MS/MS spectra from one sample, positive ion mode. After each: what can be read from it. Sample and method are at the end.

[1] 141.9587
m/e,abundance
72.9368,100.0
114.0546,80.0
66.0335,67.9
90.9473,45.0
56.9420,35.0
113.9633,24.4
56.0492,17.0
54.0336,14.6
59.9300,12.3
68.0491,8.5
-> Likely inorganic or metal-containing ion. Confidence 0.80. It comes off at 1.2 min.

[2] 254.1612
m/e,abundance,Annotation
195.1126,100.0,C10H15N2O2+ (loss of CH5N3)
167.1178,26.2,C9H15N2O+ (loss of C2H5N3O)
125.0706,18.5,C6H9N2O+
70.0649,15.9,C4H8N+
98.0598,13.0,C5H8NO+
194.1286,6.6,C10H16N3O+ (loss of CH4N2O)
166.1337,2.2,
-> Tentatively Verpacamide A, NC(N)=NCCCC1NC(=O)C2CCCN2C1=O or a related isomer (C11H19N5O2, [M+H]+). Likely class: Carboxylic acids and derivatives. Confidence 0.59. It comes off at 1.3 min.
Possible structures for C11H19N5O2 [M+H]+ (probability): 0.59 Verpacamide A, NC(N)=NCCCC1NC(=O)C2CCCN2C1=O | 0.41 something else

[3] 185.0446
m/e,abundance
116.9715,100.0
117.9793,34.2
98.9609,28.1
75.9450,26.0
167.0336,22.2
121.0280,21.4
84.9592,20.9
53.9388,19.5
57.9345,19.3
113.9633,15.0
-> Composition C8H9O5+; not identified further. A better scan would help confirm this. Much of the strong signal is not assigned to this ion. It comes off at 1.3 min.

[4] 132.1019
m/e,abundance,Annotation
86.0960,100.0,C5H12N+ (loss of CH2O2)
72.9368,60.1,
90.9473,31.9,
58.0649,15.4,C3H8N+ (loss of C3H6O2)
86.0597,12.9,C4H8NO+ (loss of C2H6O)
69.0695,4.7,C5H9+ (loss of CH5NO2)
71.9290,3.7,
113.9633,3.6,
78.9967,3.6,
56.0492,3.4,
-> Likely formula C6H13NO2 ([M+H]+, ion C6H14NO2+). Likely class: Carboxylic acids and derivatives. A better scan would help confirm this. Confidence 0.74. It comes off at 1.3 min.
Possible structures for C6H13NO2 [M+H]+ (probability): 0.29 Leucine, CC(C)CC(N)C(=O)O | 0.03 Isoleucine, CCC(C)C(N)C(=O)O | 0.68 something else

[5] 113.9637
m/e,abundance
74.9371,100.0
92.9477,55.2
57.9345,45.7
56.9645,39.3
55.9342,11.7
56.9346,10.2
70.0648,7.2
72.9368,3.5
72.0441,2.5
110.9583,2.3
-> Likely inorganic or metal-containing ion. Confidence 0.80. It comes off at 1.3 min.

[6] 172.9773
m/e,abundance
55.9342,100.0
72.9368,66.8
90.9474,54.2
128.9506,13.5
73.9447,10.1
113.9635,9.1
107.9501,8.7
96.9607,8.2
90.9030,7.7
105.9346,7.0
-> Likely inorganic or metal-containing ion. Confidence 0.80. It comes off at 1.3 min.

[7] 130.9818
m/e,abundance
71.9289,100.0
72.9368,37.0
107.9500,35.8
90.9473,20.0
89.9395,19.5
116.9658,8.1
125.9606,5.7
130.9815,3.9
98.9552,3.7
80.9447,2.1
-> Likely inorganic or metal-containing ion. Confidence 0.80. It comes off at 1.3 min.

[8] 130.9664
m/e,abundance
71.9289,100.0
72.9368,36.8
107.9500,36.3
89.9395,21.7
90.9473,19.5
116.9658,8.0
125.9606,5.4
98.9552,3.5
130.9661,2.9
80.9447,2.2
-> Likely inorganic or metal-containing ion. Confidence 0.80. It comes off at 1.4 min.

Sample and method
Species: Piper fimbriulatum
Method: Orbitrap ID-X, LC-MS/MS
Dataset: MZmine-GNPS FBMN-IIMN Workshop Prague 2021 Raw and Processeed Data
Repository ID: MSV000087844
